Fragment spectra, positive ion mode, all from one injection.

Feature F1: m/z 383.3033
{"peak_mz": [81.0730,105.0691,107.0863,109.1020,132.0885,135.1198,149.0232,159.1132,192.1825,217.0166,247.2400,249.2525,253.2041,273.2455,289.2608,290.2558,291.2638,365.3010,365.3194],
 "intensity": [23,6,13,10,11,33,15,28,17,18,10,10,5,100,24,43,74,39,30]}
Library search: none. Formula: undetermined. Low-mass fragments fit 109.1020 C8H13+, 107.0863 C8H11+. Retention time: 2.8 min.

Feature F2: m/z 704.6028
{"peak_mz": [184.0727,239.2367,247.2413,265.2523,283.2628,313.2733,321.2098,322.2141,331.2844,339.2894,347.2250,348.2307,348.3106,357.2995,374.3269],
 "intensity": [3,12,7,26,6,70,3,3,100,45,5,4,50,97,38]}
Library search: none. Tentative formulas, best first: C40H82NO8+ (score 0.72, explains 95%). If C40H82NO8+: fragment formulas: 374.3269 C21H44NO4+, 357.2995 C21H41O4+, 348.3106 C19H42NO4+, 339.2894 C21H39O3+, 331.2844 C19H39O4+, 313.2733 C19H37O3+, 283.2628 C18H35O2+, 265.2523 C18H33O+, 247.2413 C18H31+, 239.2367 C16H31O+. Retention time: 2.9 min.

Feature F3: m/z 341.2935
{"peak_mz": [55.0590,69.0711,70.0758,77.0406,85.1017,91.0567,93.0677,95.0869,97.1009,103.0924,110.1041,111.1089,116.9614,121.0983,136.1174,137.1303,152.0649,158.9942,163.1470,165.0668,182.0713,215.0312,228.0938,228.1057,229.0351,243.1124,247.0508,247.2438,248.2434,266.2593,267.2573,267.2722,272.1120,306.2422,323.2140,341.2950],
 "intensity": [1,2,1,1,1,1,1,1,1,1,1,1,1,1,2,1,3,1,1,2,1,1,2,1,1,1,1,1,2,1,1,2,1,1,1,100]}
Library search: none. Formula: undetermined. Low-mass fragments fit 97.1009 C7H13+, 85.1017 C6H13+, 69.0711 C5H9+. Retention time: 2.9 min.

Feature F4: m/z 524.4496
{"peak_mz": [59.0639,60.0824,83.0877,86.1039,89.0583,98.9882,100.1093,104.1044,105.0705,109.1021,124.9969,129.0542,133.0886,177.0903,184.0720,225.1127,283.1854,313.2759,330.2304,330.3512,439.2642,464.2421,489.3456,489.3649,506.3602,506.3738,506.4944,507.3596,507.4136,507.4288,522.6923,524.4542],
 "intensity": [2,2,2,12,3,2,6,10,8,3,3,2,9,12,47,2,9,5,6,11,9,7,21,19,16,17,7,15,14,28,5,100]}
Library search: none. Formula: undetermined. Low-mass fragments fit 109.1021 C8H13+, 105.0705 C8H9+. Retention time: 3.6 min.

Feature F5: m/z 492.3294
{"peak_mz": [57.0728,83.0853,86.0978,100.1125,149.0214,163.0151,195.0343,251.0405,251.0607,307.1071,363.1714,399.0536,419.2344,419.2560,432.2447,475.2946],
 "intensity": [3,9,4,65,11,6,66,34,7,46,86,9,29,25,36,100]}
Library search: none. Formula: undetermined. Low-mass fragments fit 100.1125 C6H14N+, 83.0853 C6H11+. Retention time: 3.6 min.

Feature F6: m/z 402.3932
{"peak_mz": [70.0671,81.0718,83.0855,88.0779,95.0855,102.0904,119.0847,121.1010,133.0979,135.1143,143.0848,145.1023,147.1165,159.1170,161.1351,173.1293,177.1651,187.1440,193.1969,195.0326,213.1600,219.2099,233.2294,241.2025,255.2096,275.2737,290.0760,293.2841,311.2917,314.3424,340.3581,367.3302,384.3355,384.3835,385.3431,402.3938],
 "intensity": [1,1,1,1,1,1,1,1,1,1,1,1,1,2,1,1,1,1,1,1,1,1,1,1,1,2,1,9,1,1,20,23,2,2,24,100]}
C24H52NO3+; most likely C24H51NO3 as [M+H]+. No structure assigned. Retention time: 3.7 min.

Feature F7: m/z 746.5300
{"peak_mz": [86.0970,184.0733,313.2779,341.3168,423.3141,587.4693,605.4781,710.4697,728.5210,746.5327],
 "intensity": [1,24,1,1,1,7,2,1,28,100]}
Tentatively the lipid PC 32:2;O (C40H76NO9P, [M+H]+). Retention time: 3.7 min.
Annotated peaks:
m/z 184.0733 C5H15NO4P+
m/z 587.4693 C37H63O5+
m/z 605.4781 C37H65O6+
m/z 728.5210 C40H75NO8P+ loss of H2O
m/z 746.5327 C40H77NO9P+ precursor

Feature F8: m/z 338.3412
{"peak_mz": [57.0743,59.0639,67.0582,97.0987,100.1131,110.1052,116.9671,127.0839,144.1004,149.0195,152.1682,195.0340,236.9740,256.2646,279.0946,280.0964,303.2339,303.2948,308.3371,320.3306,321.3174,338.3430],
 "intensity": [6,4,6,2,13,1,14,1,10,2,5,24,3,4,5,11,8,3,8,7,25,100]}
Best ion formula, uncertain: C22H44NO+. Retention time: 3.9 min.

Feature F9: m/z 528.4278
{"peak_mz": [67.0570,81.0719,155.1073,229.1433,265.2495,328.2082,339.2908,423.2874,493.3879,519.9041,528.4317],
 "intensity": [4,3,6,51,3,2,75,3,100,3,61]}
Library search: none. Tentative formulas, best first: C30H58NO6+ (score 0.60, explains 72%). If C30H58NO6+: assigned ions: 493.3879 C30H53O5+, 339.2908 C21H39O3+, 229.1433 C12H21O4+, 155.1073 C9H15O2+. Retention time: 3.9 min.

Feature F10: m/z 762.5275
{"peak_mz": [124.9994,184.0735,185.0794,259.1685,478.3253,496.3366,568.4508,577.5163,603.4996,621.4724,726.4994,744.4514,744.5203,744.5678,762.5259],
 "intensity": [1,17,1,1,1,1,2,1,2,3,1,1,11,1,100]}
C40H77NO10P+; most likely C40H76NO10P as [M+H]+. No structure assigned. Likely class: Glycerophospholipids. Retention time: 3.9 min.
Annotated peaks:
m/z 124.9994 C2H6O4P+
m/z 184.0735 C5H15NO4P+
m/z 259.1685 C17H23O2+
m/z 568.4508 C33H63NO4P+
m/z 603.4996 C38H67O5+
m/z 621.4724 C37H65O7+
m/z 744.5203 C40H75NO9P+ loss of H2O
m/z 762.5259 C40H77NO10P+ precursor

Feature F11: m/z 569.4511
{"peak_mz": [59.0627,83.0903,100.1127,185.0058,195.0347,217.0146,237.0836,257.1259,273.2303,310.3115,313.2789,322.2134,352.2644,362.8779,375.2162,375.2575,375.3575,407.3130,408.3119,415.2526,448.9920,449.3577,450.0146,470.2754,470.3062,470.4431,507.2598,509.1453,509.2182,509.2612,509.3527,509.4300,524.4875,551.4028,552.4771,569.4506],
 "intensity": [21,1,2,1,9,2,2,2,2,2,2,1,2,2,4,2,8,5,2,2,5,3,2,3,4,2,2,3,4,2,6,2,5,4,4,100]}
Best ion formula, uncertain: C32H61N2O6+. This ion alone may not settle the call. Retention time: 4.0 min.

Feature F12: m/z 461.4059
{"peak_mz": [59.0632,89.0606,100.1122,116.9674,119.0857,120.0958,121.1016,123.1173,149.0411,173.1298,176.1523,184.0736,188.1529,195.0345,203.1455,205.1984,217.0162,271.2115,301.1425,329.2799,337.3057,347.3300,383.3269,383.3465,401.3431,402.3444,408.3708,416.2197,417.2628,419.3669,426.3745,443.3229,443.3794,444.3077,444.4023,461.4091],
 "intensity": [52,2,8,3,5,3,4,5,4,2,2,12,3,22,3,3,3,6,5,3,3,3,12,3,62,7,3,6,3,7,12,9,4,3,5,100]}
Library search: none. Formula: undetermined. Low-mass fragments fit 123.1173 C9H15+, 121.1016 C9H13+, 119.0857 C9H11+, 100.1122 C6H14N+. Retention time: 4.4 min.

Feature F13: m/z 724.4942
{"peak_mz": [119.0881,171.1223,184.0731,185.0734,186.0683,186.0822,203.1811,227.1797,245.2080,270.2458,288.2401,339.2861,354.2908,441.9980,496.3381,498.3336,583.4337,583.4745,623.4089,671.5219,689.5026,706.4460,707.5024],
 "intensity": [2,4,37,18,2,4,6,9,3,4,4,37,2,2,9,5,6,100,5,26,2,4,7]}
Best ion formula, uncertain: C40H71NO8P+. Retention time: 4.4 min.
Annotated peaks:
m/z 184.0731 C5H15NO4P+
m/z 203.1811 C15H23+
m/z 227.1797 C17H23+
m/z 496.3381 C24H51NO7P+
m/z 498.3336 C27H49NO5P+
m/z 583.4745 C38H63O4+
m/z 623.4089 C35H60O7P+

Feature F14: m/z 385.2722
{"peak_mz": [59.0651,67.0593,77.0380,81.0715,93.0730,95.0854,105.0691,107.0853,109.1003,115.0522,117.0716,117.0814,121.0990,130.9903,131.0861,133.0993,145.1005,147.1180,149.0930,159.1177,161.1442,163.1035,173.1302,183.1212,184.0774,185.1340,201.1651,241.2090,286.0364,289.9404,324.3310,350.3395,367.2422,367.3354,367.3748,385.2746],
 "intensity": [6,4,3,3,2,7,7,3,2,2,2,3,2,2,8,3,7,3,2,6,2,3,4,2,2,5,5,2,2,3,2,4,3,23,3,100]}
Best ion formula, uncertain: C23H38NaO3+. This spectrum alone may not be enough to confirm it. Retention time: 4.5 min.
Annotated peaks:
m/z 77.0380 C6H5+
m/z 95.0854 C7H11+
m/z 105.0691 C8H9+
m/z 107.0853 C8H11+
m/z 131.0861 C10H11+
m/z 145.1005 C11H13+
m/z 147.1180 C11H15+
m/z 149.0930 C8H14NaO+
m/z 159.1177 C12H15+
m/z 185.1340 C14H17+
m/z 201.1651 C15H21+
m/z 385.2746 C23H38NaO3+ precursor

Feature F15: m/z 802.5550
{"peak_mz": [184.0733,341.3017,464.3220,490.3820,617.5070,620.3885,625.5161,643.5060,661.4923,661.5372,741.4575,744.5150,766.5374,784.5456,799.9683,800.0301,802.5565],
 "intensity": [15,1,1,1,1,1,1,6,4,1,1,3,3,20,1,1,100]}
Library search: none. Formula: undetermined. Losses from the precursor: H2O to 784.5456, 2 H2O to 766.5374. Retention time: 4.5 min.

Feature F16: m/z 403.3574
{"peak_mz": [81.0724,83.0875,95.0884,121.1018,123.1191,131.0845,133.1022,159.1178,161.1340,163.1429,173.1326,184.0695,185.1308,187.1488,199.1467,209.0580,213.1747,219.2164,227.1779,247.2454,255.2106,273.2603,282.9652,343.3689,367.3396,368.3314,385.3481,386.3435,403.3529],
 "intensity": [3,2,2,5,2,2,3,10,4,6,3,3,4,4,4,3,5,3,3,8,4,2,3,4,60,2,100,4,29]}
C27H47O2+; most likely C27H46O2 as [M+H]+. No structure assigned. Likely class: Steroids and steroid derivatives. This scan alone may not settle the call. Retention time: 4.6 min.
Annotated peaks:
m/z 121.1018 C9H13+
m/z 159.1178 C12H15+
m/z 187.1488 C14H19+
m/z 385.3481 C27H45O+ loss of H2O
Candidates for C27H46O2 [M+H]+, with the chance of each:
20S-Hydroxycholesterol, CC(C)CCCC(C)(O)C1CCC2C3CC=C4CC(O)CCC4(C)C3CCC21C, p=23%
5Alpha-Cholestan-3Beta-Ol-6-One, CC(C)CCCC(C)C1CCC2C3CC(=O)C4CC(O)CCC4(C)C3CCC12C, p=12%
CC(C)CCCC(C)C1CCC2C3CC4OC45CC(O)CCC5(C)C3CCC12C, p=10%
5alpha-cholestan-7-oxo-3beta-ol, CC(C)CCCC(C)C1CCC2C3C(=O)CC4CC(O)CCC4(C)C3CCC12C, p=6%
something else, p=49%

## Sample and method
Organism or sample type: Homo sapiens
Method: positive mode QTOF
Material: cultured liver cells
Strain: Huh-7
Dataset: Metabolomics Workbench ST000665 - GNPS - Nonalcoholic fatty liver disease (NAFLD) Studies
Tags: Metabolomics Workbench, ST000665, MS analysis
MassIVE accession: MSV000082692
